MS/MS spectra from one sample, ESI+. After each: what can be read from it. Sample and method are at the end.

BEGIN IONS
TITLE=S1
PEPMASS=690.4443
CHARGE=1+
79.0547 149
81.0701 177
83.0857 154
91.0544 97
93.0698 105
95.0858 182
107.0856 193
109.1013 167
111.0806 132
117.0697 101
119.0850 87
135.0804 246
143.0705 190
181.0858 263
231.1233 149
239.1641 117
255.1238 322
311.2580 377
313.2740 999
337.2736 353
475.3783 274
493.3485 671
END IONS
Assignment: By mass alone: 143.0705 C7H11O3+, 135.0804 C9H11O+, 117.0697 C9H9+, 111.0806 C7H11O+, 109.1013 C8H13+, 107.0856 C8H11+, 95.0858 C7H11+, 93.0698 C7H9+, 91.0544 C7H7+, 83.0857 C6H11+, 81.0701 C6H9+, 79.0547 C6H7+. No confident formula. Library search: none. tR 373 s.

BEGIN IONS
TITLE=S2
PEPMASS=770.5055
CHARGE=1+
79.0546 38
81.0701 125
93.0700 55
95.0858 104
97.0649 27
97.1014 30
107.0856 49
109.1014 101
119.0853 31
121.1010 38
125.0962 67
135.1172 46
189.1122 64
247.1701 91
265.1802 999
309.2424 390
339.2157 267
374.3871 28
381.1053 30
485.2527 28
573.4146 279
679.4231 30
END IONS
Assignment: By mass alone: 125.0962 C8H13O+, 109.1014 C8H13+, 95.0858 C7H11+, 93.0700 C7H9+, 81.0701 C6H9+. No confident formula. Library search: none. tR 402 s.

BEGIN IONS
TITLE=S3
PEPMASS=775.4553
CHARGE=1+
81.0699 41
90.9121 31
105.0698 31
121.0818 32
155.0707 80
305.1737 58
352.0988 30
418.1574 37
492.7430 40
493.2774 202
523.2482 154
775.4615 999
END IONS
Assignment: By mass alone: 155.0707 C8H11O3+, 105.0698 C8H9+, 81.0699 C6H9+. No confident formula. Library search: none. tR 403 s.

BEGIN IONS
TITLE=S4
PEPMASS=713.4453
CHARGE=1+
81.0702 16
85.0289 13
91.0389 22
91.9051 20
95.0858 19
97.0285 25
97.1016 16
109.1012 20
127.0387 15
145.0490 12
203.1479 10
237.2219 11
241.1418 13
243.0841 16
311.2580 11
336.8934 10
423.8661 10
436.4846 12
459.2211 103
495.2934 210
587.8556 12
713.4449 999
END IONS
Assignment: By mass alone: 127.0387 C6H7O3+, 109.1012 C8H13+, 97.1016 C7H13+, 97.0285 C5H5O2+, 95.0858 C7H11+, 91.0389 C3H7O3+, 85.0289 C4H5O2+, 81.0702 C6H9+. Candidate ion formulas, none certain: C36H66NaO12+ (77% of fragment height). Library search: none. tR 407 s.

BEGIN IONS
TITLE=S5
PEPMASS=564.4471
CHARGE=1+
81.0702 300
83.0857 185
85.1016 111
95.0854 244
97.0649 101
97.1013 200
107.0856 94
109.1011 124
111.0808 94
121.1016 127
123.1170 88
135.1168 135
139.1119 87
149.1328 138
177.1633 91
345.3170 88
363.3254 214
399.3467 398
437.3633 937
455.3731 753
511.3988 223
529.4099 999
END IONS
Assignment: [M+NH4]+ of C30H58O8; a weak lead is bis(2,3-dihydroxypropyl) tetracosanedioate, O=C(CCCCCCCCCCCCCCCCCCCCCCC(=O)OCC(O)CO)OCC(O)CO or something close to it. Confidence 0.52. tR 396 s.
Peak formulas, by exact mass: 529.4099: C30H57O7+ loss of H2O + NH3; 511.3988: C30H55O6+ loss of 2 H2O + NH3; 455.3731: C27H51O5+ loss of C3H11NO3; 437.3633: C27H49O4+ loss of C3H13NO4; 399.3467: C24H47O4+ loss of C6H15NO4; 177.1633: C13H21+; 149.1328: C11H17+; 139.1119: C9H15O+; 135.1168: C10H15+; 123.1170: C9H15+; 121.1016: C9H13+; 111.0808: C7H11O+; 109.1011: C8H13+; 107.0856: C8H11+; 97.1013: C7H13+; 97.0649: C6H9O+; 95.0854: C7H11+; 85.1016: C6H13+; 83.0857: C6H11+; 81.0702: C6H9+
Chance of each structure for C30H58O8 [M+NH4]+: bis(2,3-dihydroxypropyl) tetracosanedioate, O=C(CCCCCCCCCCCCCCCCCCCCCCC(=O)OCC(O)CO)OCC(O)CO, p=35%; O=C(CCCCCCCCCCCCCCCCCCCCCCC(=O)OC(CO)CO)OC(CO)CO (in silico), p=3%; none of these, p=62%

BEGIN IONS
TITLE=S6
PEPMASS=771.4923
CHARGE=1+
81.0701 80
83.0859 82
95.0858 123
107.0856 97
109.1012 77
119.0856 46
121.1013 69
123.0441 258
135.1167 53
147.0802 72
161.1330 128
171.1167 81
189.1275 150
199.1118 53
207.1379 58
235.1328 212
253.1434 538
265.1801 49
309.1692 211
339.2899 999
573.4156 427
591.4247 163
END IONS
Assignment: By mass alone: 171.1167 C13H15+, 161.1330 C12H17+, 135.1167 C10H15+, 123.0441 C7H7O2+, 121.1013 C9H13+, 109.1012 C8H13+, 107.0856 C8H11+, 95.0858 C7H11+, 83.0859 C6H11+, 81.0701 C6H9+. No confident formula. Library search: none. tR 398 s.

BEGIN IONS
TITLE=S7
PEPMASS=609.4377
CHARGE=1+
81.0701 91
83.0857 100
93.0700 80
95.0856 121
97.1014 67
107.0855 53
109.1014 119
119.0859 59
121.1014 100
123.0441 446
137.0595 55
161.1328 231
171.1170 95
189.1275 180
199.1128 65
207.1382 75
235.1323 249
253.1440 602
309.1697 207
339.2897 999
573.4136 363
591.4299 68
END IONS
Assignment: Best ion formula, uncertain: C35H61O8+. This ion alone may not settle the call. Confidence 0.57. tR 399 s.
Peak formulas, by exact mass: 573.4136: C35H57O6+ loss of 2 H2O; 339.2897: C21H39O3+; 309.1697: C17H25O5+; 253.1440: C14H21O4+; 235.1323: C14H19O3+; 207.1382: C13H19O2+; 199.1128: C14H15O+; 189.1275: C13H17O+; 171.1170: C13H15+; 161.1328: C12H17+; 137.0595: C8H9O2+; 123.0441: C7H7O2+; 121.1014: C9H13+; 119.0859: C9H11+; 109.1014: C8H13+; 107.0855: C8H11+; 97.1014: C7H13+; 95.0856: C7H11+; 93.0700: C7H9+; 83.0857: C6H11+; 81.0701: C6H9+

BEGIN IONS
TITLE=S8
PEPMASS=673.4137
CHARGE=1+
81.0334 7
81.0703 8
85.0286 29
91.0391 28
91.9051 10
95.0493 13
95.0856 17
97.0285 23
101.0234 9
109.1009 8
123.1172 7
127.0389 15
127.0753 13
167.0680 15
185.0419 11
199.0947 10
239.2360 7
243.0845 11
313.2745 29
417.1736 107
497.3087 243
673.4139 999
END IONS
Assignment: By mass alone: 127.0753 C7H11O2+, 127.0389 C6H7O3+, 97.0285 C5H5O2+, 95.0856 C7H11+, 95.0493 C6H7O+, 91.0391 C3H7O3+, 85.0286 C4H5O2+. Candidate ion formulas, none certain: C33H62NaO12+ (94% of fragment height). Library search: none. tR 393 s.

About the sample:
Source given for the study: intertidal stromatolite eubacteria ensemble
MS platform: Q Exactive
Preparation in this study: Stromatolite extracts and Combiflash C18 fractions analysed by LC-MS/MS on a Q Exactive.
Setting: intertidal pool
Data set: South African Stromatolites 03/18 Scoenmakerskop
